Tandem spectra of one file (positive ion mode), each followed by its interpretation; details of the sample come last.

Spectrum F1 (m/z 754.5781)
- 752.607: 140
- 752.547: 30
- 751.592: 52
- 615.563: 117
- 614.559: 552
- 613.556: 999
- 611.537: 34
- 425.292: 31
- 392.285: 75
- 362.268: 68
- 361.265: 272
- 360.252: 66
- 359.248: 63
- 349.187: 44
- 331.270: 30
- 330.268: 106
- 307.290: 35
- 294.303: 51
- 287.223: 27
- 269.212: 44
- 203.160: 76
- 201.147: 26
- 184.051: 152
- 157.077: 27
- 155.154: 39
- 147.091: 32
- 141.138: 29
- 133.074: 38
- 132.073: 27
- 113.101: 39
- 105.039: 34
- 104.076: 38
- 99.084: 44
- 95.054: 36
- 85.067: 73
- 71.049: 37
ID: Best ion formula, uncertain: C43H81NO7P+. RT 529 s.

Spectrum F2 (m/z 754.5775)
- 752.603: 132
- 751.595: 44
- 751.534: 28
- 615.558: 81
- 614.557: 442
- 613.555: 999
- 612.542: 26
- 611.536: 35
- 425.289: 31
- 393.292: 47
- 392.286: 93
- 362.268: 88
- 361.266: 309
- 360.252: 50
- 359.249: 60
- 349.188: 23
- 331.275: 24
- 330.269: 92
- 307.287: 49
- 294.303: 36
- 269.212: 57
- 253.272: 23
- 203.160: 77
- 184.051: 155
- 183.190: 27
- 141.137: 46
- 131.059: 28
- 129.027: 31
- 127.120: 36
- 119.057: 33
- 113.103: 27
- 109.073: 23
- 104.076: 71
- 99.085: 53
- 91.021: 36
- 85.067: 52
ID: Best ion formula, uncertain: C43H81NO7P+. RT 531 s.

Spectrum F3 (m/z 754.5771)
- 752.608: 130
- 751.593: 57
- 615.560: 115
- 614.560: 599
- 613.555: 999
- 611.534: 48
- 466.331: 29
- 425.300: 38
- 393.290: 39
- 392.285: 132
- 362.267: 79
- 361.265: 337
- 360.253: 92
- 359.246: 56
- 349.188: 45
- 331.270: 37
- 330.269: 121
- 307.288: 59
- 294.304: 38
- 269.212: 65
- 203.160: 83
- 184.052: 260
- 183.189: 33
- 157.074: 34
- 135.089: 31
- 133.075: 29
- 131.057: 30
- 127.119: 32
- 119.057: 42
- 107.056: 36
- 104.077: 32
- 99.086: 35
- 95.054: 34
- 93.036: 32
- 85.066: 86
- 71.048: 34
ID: Losses from the precursor: C2H8NO4P to 613.555. Best ion formula, uncertain: C43H81NO7P+. RT 534 s.

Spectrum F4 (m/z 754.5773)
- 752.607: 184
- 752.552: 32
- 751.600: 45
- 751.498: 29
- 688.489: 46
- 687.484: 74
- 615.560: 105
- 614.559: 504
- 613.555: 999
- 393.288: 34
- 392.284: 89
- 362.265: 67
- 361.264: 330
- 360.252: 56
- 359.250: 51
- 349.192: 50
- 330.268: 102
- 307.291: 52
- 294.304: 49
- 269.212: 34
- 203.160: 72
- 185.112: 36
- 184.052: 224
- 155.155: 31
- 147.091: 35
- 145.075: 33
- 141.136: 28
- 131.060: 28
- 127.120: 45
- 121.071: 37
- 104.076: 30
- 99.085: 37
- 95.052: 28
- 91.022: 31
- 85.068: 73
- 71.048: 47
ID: Best ion formula, uncertain: C43H81NO7P+. RT 536 s.

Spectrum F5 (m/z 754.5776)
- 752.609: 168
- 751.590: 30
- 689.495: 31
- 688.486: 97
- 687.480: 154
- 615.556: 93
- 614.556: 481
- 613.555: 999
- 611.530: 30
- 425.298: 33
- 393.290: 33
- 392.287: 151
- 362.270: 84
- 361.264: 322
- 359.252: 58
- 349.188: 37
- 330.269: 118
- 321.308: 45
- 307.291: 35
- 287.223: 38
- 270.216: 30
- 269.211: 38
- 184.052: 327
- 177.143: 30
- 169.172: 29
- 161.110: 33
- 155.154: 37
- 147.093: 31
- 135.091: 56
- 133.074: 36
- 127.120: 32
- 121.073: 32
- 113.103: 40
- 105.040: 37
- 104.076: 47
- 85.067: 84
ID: Best ion formula, uncertain: C43H81NO7P+. RT 539 s.

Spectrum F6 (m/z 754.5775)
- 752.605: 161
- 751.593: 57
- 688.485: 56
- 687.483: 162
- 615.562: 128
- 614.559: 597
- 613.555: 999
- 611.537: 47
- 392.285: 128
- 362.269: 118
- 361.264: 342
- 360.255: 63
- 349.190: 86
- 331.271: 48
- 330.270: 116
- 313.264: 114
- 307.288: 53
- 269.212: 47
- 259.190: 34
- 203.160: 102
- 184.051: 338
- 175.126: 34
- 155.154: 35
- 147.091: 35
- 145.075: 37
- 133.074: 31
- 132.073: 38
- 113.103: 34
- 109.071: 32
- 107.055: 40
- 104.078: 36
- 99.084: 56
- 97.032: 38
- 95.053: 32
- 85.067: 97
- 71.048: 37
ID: Losses from the precursor: C2H8NO4P to 613.555. Best ion formula, uncertain: C43H81NO7P+. RT 541 s.

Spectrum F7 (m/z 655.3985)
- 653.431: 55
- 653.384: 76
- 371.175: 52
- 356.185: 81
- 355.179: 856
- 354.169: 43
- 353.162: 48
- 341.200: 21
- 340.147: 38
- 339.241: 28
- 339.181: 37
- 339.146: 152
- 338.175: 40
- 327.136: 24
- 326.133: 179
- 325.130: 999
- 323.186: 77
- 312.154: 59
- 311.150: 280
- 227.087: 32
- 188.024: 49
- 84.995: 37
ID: Best ion formula, uncertain: C40H56NaO6+. The call may need more than this one scan. Some main peaks are unassigned, so the spectrum may be mixed. RT 543 s.

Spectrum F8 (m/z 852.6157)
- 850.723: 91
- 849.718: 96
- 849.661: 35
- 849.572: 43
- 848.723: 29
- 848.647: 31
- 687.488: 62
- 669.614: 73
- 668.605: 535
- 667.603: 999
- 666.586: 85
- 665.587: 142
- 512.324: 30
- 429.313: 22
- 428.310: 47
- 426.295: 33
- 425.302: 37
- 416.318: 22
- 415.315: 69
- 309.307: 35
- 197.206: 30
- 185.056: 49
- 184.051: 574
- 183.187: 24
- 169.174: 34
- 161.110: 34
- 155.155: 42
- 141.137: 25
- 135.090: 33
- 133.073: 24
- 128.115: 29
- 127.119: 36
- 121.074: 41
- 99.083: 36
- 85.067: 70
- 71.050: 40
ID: Best ion formula, uncertain: C48H87NO9P+. RT 552 s.

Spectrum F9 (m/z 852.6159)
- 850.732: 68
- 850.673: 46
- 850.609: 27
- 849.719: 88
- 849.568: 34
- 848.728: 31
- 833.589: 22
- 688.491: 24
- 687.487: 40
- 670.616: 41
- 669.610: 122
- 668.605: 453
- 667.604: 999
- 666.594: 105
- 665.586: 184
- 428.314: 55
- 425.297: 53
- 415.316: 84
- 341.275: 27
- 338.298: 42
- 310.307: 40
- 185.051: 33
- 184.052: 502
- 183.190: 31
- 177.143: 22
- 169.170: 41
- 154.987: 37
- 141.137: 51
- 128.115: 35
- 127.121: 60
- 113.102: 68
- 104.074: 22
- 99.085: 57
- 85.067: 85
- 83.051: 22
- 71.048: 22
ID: Best ion formula, uncertain: C48H87NO9P+. RT 553 s.

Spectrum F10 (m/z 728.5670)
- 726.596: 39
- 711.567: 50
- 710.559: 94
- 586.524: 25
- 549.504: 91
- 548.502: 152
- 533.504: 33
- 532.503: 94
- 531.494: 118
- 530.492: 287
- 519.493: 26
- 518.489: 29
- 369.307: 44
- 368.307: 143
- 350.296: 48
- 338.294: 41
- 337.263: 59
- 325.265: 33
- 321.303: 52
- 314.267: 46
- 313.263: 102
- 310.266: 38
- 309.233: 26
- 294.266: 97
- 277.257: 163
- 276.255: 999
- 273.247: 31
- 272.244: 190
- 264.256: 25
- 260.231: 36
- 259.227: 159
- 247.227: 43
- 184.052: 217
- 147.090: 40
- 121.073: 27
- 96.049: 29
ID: Losses from the precursor: C6H12O6 to 548.502. Best ion formula, uncertain: C41H78NO9+. This scan alone may not settle the call. RT 554 s.

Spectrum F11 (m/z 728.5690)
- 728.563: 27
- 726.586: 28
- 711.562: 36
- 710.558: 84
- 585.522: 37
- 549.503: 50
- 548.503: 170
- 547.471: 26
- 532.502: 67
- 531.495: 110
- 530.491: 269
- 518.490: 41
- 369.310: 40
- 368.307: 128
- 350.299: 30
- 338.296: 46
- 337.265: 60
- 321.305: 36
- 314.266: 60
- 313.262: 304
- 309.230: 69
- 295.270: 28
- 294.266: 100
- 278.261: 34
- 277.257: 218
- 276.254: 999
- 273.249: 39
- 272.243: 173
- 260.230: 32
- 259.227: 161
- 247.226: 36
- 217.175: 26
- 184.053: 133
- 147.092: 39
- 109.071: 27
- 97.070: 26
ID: Losses from the precursor: C6H12O6 to 548.503. Likely the lipid HexCer 35:2;O3 (C41H77NO9, [M+H]+). RT 555 s.

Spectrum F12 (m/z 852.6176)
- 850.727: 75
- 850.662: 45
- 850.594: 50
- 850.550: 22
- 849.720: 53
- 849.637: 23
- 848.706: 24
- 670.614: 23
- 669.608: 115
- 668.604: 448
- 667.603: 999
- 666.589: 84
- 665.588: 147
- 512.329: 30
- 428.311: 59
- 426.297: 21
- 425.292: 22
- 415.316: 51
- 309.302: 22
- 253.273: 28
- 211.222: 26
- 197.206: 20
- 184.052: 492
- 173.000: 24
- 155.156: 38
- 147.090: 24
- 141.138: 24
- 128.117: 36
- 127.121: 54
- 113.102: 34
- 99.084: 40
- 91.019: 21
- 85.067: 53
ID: Best ion formula, uncertain: C48H87NO9P+. RT 557 s.

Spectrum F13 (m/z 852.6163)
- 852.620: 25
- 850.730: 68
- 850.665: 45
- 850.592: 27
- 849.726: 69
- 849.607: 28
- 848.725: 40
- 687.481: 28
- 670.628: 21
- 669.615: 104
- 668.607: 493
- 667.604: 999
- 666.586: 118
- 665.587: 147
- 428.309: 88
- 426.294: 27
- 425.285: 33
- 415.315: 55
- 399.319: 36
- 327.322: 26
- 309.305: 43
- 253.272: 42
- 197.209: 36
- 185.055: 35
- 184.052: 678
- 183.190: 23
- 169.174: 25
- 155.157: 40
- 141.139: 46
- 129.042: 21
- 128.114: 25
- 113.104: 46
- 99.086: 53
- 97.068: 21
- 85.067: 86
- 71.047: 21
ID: Best ion formula, uncertain: C48H87NO9P+. RT 558 s.

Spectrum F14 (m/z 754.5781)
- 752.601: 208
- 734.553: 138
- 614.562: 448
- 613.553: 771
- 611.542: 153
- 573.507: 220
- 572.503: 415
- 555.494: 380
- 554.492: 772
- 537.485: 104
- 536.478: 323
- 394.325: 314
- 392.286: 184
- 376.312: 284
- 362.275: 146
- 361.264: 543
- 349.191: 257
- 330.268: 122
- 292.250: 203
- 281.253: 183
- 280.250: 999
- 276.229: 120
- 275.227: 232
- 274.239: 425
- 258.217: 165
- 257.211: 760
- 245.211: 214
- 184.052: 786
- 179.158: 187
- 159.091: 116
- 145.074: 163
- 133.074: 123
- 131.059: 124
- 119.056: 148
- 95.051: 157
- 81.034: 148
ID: Unassigned. RT 559 s.

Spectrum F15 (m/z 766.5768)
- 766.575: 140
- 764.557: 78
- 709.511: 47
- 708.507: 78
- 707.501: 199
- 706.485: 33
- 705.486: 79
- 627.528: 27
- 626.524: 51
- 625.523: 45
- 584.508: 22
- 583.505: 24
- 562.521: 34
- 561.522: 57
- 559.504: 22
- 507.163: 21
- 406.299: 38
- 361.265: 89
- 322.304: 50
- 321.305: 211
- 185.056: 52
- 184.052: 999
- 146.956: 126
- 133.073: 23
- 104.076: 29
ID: Losses from the precursor: C3H9N to 707.501. Best ion formula, uncertain: C44H81NO7P+. The call may need more than this one scan. RT 560 s.

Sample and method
Sample origin: Sarcophyton glaucum
Acquired on: maXis
Setting: marine, 5-30 m depth
Extract: dichloromethane-methanol (1:1)
Method: C18 reverse phase, ESI positive, maXis
Material: soft coral, dried
Study: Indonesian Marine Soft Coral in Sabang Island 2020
